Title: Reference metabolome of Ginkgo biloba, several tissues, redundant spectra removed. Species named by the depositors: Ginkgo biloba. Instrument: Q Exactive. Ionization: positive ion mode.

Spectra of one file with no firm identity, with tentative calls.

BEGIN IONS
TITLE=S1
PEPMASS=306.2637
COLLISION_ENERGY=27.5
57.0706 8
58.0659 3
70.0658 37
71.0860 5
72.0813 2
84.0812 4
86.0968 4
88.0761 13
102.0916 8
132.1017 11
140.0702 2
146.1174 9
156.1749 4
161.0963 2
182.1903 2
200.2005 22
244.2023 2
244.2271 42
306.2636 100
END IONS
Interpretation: [M+H]+ of C16H35NO4; best candidate, uncertain: 2-[2-[2-(2-hydroxyethoxy)ethyl-octylamino]ethoxy]ethanol, CCCCCCCCN(CCOCCO)CCOCCO. Confidence 0.59.
Candidates for C16H35NO4 [M+H]+, with the chance of each: 2-[2-[2-(2-hydroxyethoxy)ethyl-octylamino]ethoxy]ethanol, CCCCCCCCN(CCOCCO)CCOCCO, p=59% | something else, p=41%
Peak formulas, by exact mass: 57.0706 = C4H9+ | 58.0659 = C3H8N+ | 70.0658 = C4H8N+ | 71.0860 = C5H11+ | 72.0813 = C4H10N+ | 84.0812 = C5H10N+ | 86.0968 = C5H12N+ | 88.0761 = C4H10NO+ | 102.0916 = C5H12NO+ | 132.1017 = C6H14NO2+ | 146.1174 = C7H16NO2+ | 156.1749 = C10H22N+ | 200.2005 = C12H26NO+ | 244.2271 = C14H30NO2+ loss of C2H6O2 | 306.2636 = C16H36NO4+ precursor

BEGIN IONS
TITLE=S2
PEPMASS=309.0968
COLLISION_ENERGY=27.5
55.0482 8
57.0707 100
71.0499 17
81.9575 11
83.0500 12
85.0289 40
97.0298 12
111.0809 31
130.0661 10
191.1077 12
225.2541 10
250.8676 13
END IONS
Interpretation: Best ion formula, uncertain: C15H17O7+. Confidence 0.86.
Peak formulas, by exact mass: 57.0707 = C4H9+ | 71.0499 = C4H7O+ | 83.0500 = C5H7O+ | 85.0289 = C4H5O2+ | 111.0809 = C7H11O+ | 191.1077 = C12H15O2+

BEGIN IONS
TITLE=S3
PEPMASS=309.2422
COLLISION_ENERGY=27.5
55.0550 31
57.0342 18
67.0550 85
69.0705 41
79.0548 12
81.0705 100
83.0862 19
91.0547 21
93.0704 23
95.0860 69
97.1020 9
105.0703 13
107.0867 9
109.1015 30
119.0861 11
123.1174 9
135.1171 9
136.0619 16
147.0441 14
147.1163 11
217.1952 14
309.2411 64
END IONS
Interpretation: Tentatively the lipid MG 16:2 (C19H34O4, [M+H-H2O]+). Confidence 0.57.
Peak formulas, by exact mass: 55.0550 = C4H7+ | 57.0342 = C3H5O+ | 67.0550 = C5H7+ | 69.0705 = C5H9+ | 79.0548 = C6H7+ | 81.0705 = C6H9+ | 83.0862 = C6H11+ | 91.0547 = C7H7+ | 93.0704 = C7H9+ | 95.0860 = C7H11+ | 97.1020 = C7H13+ | 105.0703 = C8H9+ | 109.1015 = C8H13+ | 119.0861 = C9H11+ | 123.1174 = C9H15+ | 135.1171 = C10H15+ | 147.1163 = C11H15+ | 217.1952 = C16H25+ loss of C3H8O3 | 309.2411 = C19H33O3+ precursor

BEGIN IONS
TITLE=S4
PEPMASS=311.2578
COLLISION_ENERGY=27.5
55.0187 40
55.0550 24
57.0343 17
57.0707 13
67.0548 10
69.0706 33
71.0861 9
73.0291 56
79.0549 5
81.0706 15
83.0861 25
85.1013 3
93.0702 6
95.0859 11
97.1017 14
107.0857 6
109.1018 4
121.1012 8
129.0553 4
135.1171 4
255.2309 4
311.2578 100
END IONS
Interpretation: Tentatively the lipid MG 16:1 (C19H36O4, [M+H-H2O]+). Confidence 0.62.
Peak formulas, by exact mass: 55.0187 = C3H3O+ | 55.0550 = C4H7+ | 57.0343 = C3H5O+ | 57.0707 = C4H9+ | 67.0548 = C5H7+ | 69.0706 = C5H9+ | 71.0861 = C5H11+ | 73.0291 = C3H5O2+ | 79.0549 = C6H7+ | 81.0706 = C6H9+ | 83.0861 = C6H11+ | 85.1013 = C6H13+ | 93.0702 = C7H9+ | 95.0859 = C7H11+ | 97.1017 = C7H13+ | 107.0857 = C8H11+ | 109.1018 = C8H13+ | 121.1012 = C9H13+ | 129.0553 = C6H9O3+ | 135.1171 = C10H15+ | 311.2578 = C19H35O3+ precursor

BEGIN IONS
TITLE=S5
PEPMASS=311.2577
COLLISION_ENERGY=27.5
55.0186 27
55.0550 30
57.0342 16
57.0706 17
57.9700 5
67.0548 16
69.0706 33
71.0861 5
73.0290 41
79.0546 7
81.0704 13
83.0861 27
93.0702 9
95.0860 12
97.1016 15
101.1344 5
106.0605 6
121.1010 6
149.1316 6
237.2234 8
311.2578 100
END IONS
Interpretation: Tentatively the lipid MG 16:1 (C19H36O4, [M+H-H2O]+). Confidence 0.61.
Peak formulas, by exact mass: 55.0186 = C3H3O+ | 55.0550 = C4H7+ | 57.0342 = C3H5O+ | 57.0706 = C4H9+ | 67.0548 = C5H7+ | 69.0706 = C5H9+ | 71.0861 = C5H11+ | 73.0290 = C3H5O2+ | 79.0546 = C6H7+ | 81.0704 = C6H9+ | 83.0861 = C6H11+ | 93.0702 = C7H9+ | 95.0860 = C7H11+ | 97.1016 = C7H13+ | 121.1010 = C9H13+ | 311.2578 = C19H35O3+ precursor

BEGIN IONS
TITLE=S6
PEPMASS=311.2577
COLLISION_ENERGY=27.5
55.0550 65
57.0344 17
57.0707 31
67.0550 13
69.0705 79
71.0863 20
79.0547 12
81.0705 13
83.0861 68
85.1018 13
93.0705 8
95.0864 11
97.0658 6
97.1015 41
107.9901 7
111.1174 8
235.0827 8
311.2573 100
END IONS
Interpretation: Tentatively the lipid MG 16:1 (C19H36O4, [M+H-H2O]+). Confidence 0.51.
Peak formulas, by exact mass: 55.0550 = C4H7+ | 57.0344 = C3H5O+ | 57.0707 = C4H9+ | 67.0550 = C5H7+ | 69.0705 = C5H9+ | 71.0863 = C5H11+ | 79.0547 = C6H7+ | 81.0705 = C6H9+ | 83.0861 = C6H11+ | 85.1018 = C6H13+ | 93.0705 = C7H9+ | 95.0864 = C7H11+ | 97.0658 = C6H9O+ | 97.1015 = C7H13+ | 111.1174 = C8H15+ | 311.2573 = C19H35O3+ precursor

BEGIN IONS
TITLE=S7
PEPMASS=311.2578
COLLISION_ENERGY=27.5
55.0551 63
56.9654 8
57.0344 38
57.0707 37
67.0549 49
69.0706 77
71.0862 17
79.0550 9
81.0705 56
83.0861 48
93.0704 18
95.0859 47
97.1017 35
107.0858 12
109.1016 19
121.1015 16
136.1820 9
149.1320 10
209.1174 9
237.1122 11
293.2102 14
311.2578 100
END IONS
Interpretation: Tentatively the lipid MG 16:1 (C19H36O4, [M+H-H2O]+). Confidence 0.51.
Peak formulas, by exact mass: 55.0551 = C4H7+ | 57.0344 = C3H5O+ | 57.0707 = C4H9+ | 67.0549 = C5H7+ | 69.0706 = C5H9+ | 71.0862 = C5H11+ | 79.0550 = C6H7+ | 81.0705 = C6H9+ | 83.0861 = C6H11+ | 93.0704 = C7H9+ | 95.0859 = C7H11+ | 97.1017 = C7H13+ | 107.0858 = C8H11+ | 109.1016 = C8H13+ | 121.1015 = C9H13+ | 149.1320 = C11H17+ | 311.2578 = C19H35O3+ precursor

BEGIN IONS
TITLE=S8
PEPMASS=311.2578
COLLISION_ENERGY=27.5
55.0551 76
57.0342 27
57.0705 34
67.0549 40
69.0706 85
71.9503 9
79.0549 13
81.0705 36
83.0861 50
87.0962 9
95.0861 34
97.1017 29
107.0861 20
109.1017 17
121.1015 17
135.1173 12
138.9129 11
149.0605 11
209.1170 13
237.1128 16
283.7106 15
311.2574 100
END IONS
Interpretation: Tentatively the lipid MG 16:1 (C19H36O4, [M+H-H2O]+). Confidence 0.51.
Peak formulas, by exact mass: 55.0551 = C4H7+ | 57.0342 = C3H5O+ | 57.0705 = C4H9+ | 67.0549 = C5H7+ | 69.0706 = C5H9+ | 79.0549 = C6H7+ | 81.0705 = C6H9+ | 83.0861 = C6H11+ | 95.0861 = C7H11+ | 97.1017 = C7H13+ | 107.0861 = C8H11+ | 109.1017 = C8H13+ | 121.1015 = C9H13+ | 135.1173 = C10H15+ | 311.2574 = C19H35O3+ precursor
